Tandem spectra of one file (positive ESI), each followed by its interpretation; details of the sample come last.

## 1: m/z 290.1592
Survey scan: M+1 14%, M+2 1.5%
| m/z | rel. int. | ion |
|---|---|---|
| 101.0602 | 30 | C5H9O2+ |
| 103.0392 | 8 | C4H7O3+ |
| 111.0445 | 100 | C6H7O2+ |
| 112.0467 | 6 |  |
| 120.0448 | 4 | C7H6NO+ |
| 129.0560 | 14 |  |
| 144.1027 | 58 | C7H14NO2+ |
| 152.0804 | 4 |  |
| 197.0394 | 5 |  |
| 213.0720 | 5 |  |
| 213.0776 | 9 | C10H13O5+ loss of C3H11NO |
| 251.8897 | 4 |  |
| 272.9395 | 4 |  |
| 290.1604 | 39 | C13H24NO6+ precursor |
Probably CAR 6:1;O2, C13H23NO6, as [M+H]+. Confidence 0.77. It comes off at 226 s. Collision energy 15.

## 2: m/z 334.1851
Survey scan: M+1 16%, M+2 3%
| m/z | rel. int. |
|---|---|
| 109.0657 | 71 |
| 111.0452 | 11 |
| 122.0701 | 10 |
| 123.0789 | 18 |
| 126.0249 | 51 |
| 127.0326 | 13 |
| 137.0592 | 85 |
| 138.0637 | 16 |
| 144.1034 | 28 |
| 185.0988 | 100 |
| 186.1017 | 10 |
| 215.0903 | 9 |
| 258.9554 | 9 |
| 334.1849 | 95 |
By mass alone: 111.0452 C6H7O2+, 109.0657 C7H9O+. Formula: undetermined. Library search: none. It comes off at 251 s. Collision energy 15.

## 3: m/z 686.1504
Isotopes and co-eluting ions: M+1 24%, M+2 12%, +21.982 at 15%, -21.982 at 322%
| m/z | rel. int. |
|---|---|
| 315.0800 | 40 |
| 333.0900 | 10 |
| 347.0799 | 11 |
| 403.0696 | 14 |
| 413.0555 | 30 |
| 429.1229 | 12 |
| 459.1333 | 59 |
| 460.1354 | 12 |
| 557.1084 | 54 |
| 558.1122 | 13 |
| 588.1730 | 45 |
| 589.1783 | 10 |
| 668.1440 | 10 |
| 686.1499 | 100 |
Neutral losses: H2O to 668.1440, C5H7NO3 to 557.1084. Formula: undetermined. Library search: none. It comes off at 273 s. Collision energy 15.

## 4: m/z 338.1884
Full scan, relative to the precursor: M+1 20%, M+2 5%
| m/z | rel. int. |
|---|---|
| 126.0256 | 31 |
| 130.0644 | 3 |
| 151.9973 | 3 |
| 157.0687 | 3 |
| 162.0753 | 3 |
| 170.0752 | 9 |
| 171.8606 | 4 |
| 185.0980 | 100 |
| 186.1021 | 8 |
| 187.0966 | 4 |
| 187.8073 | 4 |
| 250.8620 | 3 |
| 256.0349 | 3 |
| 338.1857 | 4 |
Ranked ion formulas (unconfirmed): C17H28N3O2S+ 0.49. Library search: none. It comes off at 222 s. Collision energy 15.

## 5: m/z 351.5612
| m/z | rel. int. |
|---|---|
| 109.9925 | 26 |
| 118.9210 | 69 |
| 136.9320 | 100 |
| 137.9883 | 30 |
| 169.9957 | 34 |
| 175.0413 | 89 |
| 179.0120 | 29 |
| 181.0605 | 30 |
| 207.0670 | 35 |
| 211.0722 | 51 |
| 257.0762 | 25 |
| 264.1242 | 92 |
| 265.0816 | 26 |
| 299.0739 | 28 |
Formula: undetermined. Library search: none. It comes off at 275 s. Collision energy 15.

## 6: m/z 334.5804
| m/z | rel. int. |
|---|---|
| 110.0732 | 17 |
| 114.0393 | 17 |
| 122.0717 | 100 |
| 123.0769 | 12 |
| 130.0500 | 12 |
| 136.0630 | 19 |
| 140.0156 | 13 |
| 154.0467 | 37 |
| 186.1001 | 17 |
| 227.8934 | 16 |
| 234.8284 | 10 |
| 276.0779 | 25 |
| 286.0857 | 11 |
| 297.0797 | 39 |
By mass alone: 130.0500 C5H8NO3+. Formula: undetermined. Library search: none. The spectrum may be mixed. It comes off at 207 s. Collision energy 15.

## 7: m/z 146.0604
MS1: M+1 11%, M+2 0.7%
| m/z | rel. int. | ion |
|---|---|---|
| 103.0539 | 11 | C8H7+ loss of HNCO |
| 105.0553 | 15 |  |
| 112.9540 | 8 |  |
| 115.0511 | 14 |  |
| 115.9329 | 10 |  |
| 117.0566 | 26 | C8H7N+• |
| 118.0665 | 100 | C8H8N+ loss of CO |
| 130.0665 | 8 |  |
| 137.8225 | 10 |  |
Composition C9H8NO+; not identified further. A better scan would help confirm this. Confidence 0.95. It comes off at 255 s. Collision energy 15.

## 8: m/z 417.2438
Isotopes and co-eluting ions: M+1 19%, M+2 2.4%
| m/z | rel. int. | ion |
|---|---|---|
| 110.0722 | 8 | C5H8N3+ |
| 116.0716 | 7 | C5H10NO2+ |
| 136.9920 | 6 |  |
| 155.1189 | 6 | C8H15N2O+ |
| 156.1131 | 16 | C7H14N3O+ |
| 158.0930 | 28 | C6H12N3O2+ |
| 175.1201 | 38 | C6H15N4O2+ |
| 271.1761 | 24 | C12H23N4O3+ |
| 314.0319 | 9 |  |
| 330.0327 | 28 |  |
| 331.0303 | 10 |  |
| 333.0876 | 22 |  |
| 399.2342 | 14 | C17H31N6O5+ loss of H2O |
| 417.2436 | 100 | C17H33N6O6+ precursor |
Ion C17H33N6O6+, likely [M+H]+ of C17H32N6O6; structure open. Likely class: Polypeptides. A better scan would help confirm this. Confidence 0.92. It comes off at 203 s. Collision energy 15.

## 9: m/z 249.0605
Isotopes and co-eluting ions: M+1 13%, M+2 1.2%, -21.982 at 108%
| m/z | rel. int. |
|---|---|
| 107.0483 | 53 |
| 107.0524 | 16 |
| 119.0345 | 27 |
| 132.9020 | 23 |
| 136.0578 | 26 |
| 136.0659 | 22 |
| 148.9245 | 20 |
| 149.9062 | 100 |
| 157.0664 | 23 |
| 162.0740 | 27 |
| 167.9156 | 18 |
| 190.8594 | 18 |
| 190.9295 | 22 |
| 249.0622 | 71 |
Formula: undetermined. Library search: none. It comes off at 266 s. Collision energy 15.

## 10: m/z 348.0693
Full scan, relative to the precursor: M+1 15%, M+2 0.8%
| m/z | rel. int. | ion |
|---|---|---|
| 119.0350 | 8 |  |
| 136.0622 | 100 | C5H6N5+ |
| 137.0595 | 4 |  |
| 137.0649 | 4 |  |
| 204.8344 | 6 |  |
Likely adenosine 5'-monophosphate, Nc1ncnc2c1ncn2C1OC(COP(=O)(O)O)C(O)C1O or a close isomer (C10H14N5O7P, [M+H]+). Confidence 0.83. It comes off at 249 s. Collision energy 15.
Ranked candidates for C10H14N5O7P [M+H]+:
28% adenosine 5'-monophosphate, Nc1ncnc2c1ncn2C1OC(COP(=O)(O)O)C(O)C1O
5% 3'-AMP, Nc1ncnc2c1ncn2C1OC(CO)C(OP(=O)(O)O)C1O
4% 2'-Adenylic acid, Nc1ncnc2c1ncn2C1OC(CO)C(O)C1OP(=O)(O)O
63% something else

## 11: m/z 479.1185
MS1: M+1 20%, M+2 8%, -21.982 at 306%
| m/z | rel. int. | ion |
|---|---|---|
| 136.0633 | 28 | C7H8N2O+• |
| 204.0109 | 25 |  |
| 248.0339 | 36 |  |
| 278.0716 | 23 |  |
| 279.0845 | 23 |  |
| 293.0562 | 29 |  |
| 340.6678 | 19 |  |
| 350.0732 | 100 |  |
| 350.0815 | 53 | C15H16N3O5S+ |
| 351.0749 | 22 |  |
| 399.1241 | 87 | C17H23N2O7S+ loss of CHN2NaO |
| 434.0932 | 39 |  |
| 479.1146 | 65 |  |
| 479.1251 | 28 | C18H24N4NaO8S+ precursor |
Tentatively acetaminophen glutathione conjugate, CC(=O)Nc1ccc(O)c(SCC(NC(=O)CCC(N)C(=O)O)C(=O)NCC(=O)O)c1 or a related isomer (C18H24N4O8S, [M+Na]+). Likely class: Carboxylic acids and derivatives. This ion alone may not settle the call. Confidence 0.69. It comes off at 277 s. Collision energy 15.

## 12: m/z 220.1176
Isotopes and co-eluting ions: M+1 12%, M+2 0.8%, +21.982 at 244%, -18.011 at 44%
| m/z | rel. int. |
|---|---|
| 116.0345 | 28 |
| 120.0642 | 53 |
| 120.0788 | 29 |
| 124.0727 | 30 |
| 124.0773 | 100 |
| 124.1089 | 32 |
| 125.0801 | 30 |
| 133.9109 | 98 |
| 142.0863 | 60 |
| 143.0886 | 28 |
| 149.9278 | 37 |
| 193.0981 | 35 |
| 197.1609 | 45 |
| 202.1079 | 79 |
Tentative composition C9H18NO5+. Some main peaks are unassigned, so the spectrum may be mixed. It comes off at 247 s. Collision energy 15.

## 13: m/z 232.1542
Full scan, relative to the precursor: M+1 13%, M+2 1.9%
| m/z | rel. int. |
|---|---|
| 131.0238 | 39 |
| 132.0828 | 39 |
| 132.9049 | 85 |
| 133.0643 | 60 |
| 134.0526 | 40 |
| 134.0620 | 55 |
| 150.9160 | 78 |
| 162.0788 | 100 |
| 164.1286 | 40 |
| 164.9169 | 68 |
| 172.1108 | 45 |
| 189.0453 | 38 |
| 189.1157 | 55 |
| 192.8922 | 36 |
By mass alone: 164.1286 C7H18NO3+. Formula: undetermined. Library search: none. It comes off at 239 s. Collision energy 15.

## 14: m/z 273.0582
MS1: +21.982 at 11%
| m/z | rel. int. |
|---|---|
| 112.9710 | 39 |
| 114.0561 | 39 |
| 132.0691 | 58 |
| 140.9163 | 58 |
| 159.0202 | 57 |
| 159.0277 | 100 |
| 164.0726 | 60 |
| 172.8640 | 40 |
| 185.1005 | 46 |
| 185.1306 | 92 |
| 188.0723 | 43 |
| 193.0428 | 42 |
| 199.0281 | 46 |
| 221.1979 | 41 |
Composition C10H10N4NaO4+; not identified further. This ion alone may not settle the call. Some main peaks are unassigned, so the spectrum may be mixed. It comes off at 235 s. Collision energy 15.

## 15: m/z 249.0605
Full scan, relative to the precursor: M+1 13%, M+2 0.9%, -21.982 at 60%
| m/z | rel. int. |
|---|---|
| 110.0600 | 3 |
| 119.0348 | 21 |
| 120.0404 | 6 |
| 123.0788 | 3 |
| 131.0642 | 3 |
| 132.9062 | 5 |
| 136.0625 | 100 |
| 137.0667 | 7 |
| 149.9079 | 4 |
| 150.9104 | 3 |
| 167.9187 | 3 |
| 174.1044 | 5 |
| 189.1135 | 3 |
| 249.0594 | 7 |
Formula: undetermined. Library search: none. It comes off at 209 s. Collision energy 15.

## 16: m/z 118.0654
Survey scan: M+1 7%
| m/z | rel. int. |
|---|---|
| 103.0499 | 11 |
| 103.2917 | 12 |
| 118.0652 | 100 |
Tentative composition C8H8N+. Possibly formed in the source. It comes off at 206 s. Collision energy 15.

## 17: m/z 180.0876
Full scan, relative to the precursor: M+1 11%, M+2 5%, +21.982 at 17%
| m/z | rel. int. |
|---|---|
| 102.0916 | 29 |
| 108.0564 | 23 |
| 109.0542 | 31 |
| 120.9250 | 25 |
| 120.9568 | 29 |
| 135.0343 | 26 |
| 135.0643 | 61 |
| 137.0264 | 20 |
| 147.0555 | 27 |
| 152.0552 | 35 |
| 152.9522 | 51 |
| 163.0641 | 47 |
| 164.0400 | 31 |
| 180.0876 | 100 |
Tentative composition C7H10N5O+. A better scan would help confirm this. Some main peaks are unassigned, so the spectrum may be mixed. It comes off at 237 s. Collision energy 15.

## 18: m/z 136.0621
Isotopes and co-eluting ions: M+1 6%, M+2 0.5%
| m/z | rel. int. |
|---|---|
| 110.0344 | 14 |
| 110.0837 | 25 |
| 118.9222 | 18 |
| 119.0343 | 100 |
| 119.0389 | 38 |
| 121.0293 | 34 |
Composition C5H6N5+; not identified further. A better scan would help confirm this. It comes off at 244 s. Collision energy 15.

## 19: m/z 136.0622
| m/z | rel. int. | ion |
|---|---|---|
| 109.0770 | 28 |  |
| 119.0343 | 74 | C5H3N4+ loss of NH3 |
| 124.4988 | 24 |  |
| 126.7006 | 20 |  |
| 136.0622 | 100 | C5H6N5+ precursor |
Tentative composition C5H6N5+. A better scan would help confirm this. Confidence 0.81. It comes off at 227 s. Collision energy 15.

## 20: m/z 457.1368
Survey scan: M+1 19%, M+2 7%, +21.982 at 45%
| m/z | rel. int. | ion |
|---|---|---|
| 129.0661 | 5 | C5H9N2O2+ |
| 140.0168 | 100 | C6H6NOS+ |
| 141.0197 | 8 |  |
| 142.0127 | 5 |  |
| 149.0060 | 8 | C8H5OS+ |
| 166.0323 | 37 | C8H8NOS+ |
| 167.0348 | 4 |  |
| 182.0270 | 10 | C8H8NO2S+ |
| 208.0420 | 37 | C10H10NO2S+ |
| 209.0454 | 4 |  |
| 311.0692 | 5 | C13H15N2O5S+ |
| 328.0948 | 7 |  |
| 382.1052 | 18 | C16H20N3O6S+ loss of C2H5NO2 |
| 383.1088 | 3 |  |
Tentatively acetaminophen glutathione conjugate, CC(=O)Nc1ccc(O)c(SCC(NC(=O)CCC(N)C(=O)O)C(=O)NCC(=O)O)c1 or a related isomer (C18H24N4O8S, [M+H]+). Likely class: Carboxylic acids and derivatives. Confidence 0.53. It comes off at 274 s. Collision energy 15.
Ranked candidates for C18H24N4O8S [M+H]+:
43% acetaminophen glutathione conjugate, CC(=O)Nc1ccc(O)c(SCC(NC(=O)CCC(N)C(=O)O)C(=O)NCC(=O)O)c1
57% something else

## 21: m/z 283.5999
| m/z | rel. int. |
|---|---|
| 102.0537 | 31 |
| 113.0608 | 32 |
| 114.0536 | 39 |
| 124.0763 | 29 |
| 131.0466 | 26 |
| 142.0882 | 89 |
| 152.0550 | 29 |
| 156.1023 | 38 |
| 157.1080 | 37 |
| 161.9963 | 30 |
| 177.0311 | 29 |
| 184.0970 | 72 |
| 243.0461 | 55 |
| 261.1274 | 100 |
Likely multiply charged ion. This ion alone may not settle the call. Confidence 0.90. It comes off at 274 s. Collision energy 15.

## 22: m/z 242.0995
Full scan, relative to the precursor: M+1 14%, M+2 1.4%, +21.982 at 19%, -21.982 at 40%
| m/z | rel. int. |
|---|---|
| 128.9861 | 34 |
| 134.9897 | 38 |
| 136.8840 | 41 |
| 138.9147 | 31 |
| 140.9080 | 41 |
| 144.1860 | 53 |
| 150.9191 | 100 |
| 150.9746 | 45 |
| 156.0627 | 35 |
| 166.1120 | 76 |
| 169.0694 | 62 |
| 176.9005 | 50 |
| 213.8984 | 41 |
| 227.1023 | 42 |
Tentative composition C9H17NNaO5+. This ion alone may not settle the call. Some main peaks are unassigned, so the spectrum may be mixed. It comes off at 238 s. Collision energy 15.

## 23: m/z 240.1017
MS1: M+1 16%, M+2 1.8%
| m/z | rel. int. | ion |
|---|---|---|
| 115.0542 | 5 | C9H7+ |
| 128.0620 | 4 | C10H8+• |
| 129.0712 | 3 | C10H9+ |
| 141.0687 | 5 |  |
| 156.0803 | 2 | C11H10N+ loss of C4H4O2 |
| 157.0647 | 7 | C11H9O+ loss of C4H5NO |
| 165.0712 | 3 | C13H9+ loss of C2H5NO2 |
| 167.0736 | 6 | C12H9N+• |
| 168.0806 | 4 | C12H10N+ loss of C3H4O2 |
| 194.0987 | 3 |  |
| 196.1127 | 7 | C14H14N+ loss of CO2 |
| 212.0695 | 5 | C13H10NO2+ loss of C2H4 |
| 212.1061 | 8 | C14H14NO+ loss of CO |
| 240.1019 | 100 | C15H14NO2+ precursor |
Tentative composition C15H14NO2+. A better scan would help confirm this. Confidence 0.78. It comes off at 218 s. Collision energy 15.

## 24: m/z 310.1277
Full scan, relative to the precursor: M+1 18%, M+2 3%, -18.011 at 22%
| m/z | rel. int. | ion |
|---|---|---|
| 103.0544 | 64 | C8H7+ |
| 119.0497 | 53 | C8H7O+ |
| 120.0806 | 100 | C8H10N+ |
| 129.0674 | 22 |  |
| 130.0677 | 38 |  |
| 132.0819 | 40 | C9H10N+ |
| 136.0752 | 45 | C8H10NO+ |
| 144.0812 | 52 | C10H10N+ |
| 158.0952 | 21 |  |
| 209.8732 | 96 |  |
| 210.8814 | 27 |  |
| 246.1125 | 21 | C14H16NO3+ loss of CH2O2 + H2O |
| 264.1205 | 56 |  |
| 292.1155 | 36 |  |
Tentative composition C15H20NO6+. Confidence 0.80. It comes off at 220 s. Collision energy 15.

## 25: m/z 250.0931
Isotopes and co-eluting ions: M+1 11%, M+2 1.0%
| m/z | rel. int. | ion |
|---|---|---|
| 119.0357 | 12 | C5H3N4+ |
| 132.9033 | 2 |  |
| 136.0621 | 100 | C5H6N5+ |
| 137.0642 | 6 |  |
| 149.9072 | 2 |  |
Tentative composition C10H12N5O3+. This ion alone may not settle the call. Confidence 0.66. It comes off at 242 s. Collision energy 15.

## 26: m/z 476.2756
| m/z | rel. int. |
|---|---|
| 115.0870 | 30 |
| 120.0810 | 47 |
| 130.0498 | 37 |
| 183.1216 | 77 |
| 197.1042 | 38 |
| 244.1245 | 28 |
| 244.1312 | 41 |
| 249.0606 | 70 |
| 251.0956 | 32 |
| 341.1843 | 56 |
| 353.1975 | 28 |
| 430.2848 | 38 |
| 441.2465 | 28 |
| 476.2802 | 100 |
Likely multiply charged ion. This ion alone may not settle the call. Confidence 0.90. The spectrum may be mixed. It comes off at 210 s. Collision energy 15.

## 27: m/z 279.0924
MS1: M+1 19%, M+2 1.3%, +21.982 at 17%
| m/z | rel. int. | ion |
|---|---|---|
| 110.0712 | 4 |  |
| 112.0223 | 4 |  |
| 114.0392 | 3 |  |
| 122.0714 | 17 |  |
| 123.0804 | 4 |  |
| 124.0872 | 7 |  |
| 154.0755 | 6 |  |
| 171.0340 | 11 |  |
| 173.0512 | 14 |  |
| 174.0522 | 4 |  |
| 201.0462 | 100 | C12H10OP+ loss of C6H6 |
| 202.0506 | 9 |  |
| 250.1122 | 11 |  |
| 279.0897 | 28 |  |
[M+H]+ of C18H15OP; best candidate, uncertain: Triphenylphosphine oxide, O=P(c1ccccc1)(c1ccccc1)c1ccccc1. Likely class: Benzene and substituted derivatives. A better scan would help confirm this. Confidence 0.54. It comes off at 232 s. Collision energy 15.
Ranked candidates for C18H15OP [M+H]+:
54% Triphenylphosphine oxide, O=P(c1ccccc1)(c1ccccc1)c1ccccc1
46% something else

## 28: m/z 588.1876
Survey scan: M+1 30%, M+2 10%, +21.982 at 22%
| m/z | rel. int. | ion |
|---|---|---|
| 101.1072 | 31 | C5H13N2+ |
| 136.0616 | 100 |  |
| 167.0467 | 29 |  |
| 180.0869 | 72 |  |
| 214.0732 | 33 |  |
| 232.0831 | 34 |  |
| 249.0633 | 29 |  |
| 289.0754 | 56 |  |
| 444.8014 | 31 |  |
| 492.9444 | 33 |  |
| 520.2950 | 37 |  |
| 555.7919 | 33 |  |
| 572.1877 | 29 |  |
| 578.2839 | 35 |  |
Ion C22H34N7O8S2+, likely [M+H]+ of C22H33N7O8S2; structure open. A better scan would help confirm this. Confidence 0.81. It comes off at 225 s. Collision energy 15.
Ranked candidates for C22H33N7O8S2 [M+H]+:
12% CC(=C(CCO)SSCC(NC(=O)CCC(N)C(=O)O)C(=O)NCC(=O)O)N(C=O)Cc1cnc(C)nc1N (in silico)
88% something else

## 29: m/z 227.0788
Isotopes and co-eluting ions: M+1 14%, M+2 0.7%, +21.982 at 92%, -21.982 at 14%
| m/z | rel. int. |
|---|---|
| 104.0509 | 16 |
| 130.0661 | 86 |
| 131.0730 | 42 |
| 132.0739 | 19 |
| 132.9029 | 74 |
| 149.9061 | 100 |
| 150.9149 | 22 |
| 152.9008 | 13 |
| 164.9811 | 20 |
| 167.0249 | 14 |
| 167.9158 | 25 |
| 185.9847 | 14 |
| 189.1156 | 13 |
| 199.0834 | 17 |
Tentative composition C11H12N2NaO2+. This ion alone may not settle the call. Some main peaks are unassigned, so the spectrum may be mixed. It comes off at 266 s. Collision energy 15.

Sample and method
Instrument: Waters SYNAPT G2-S
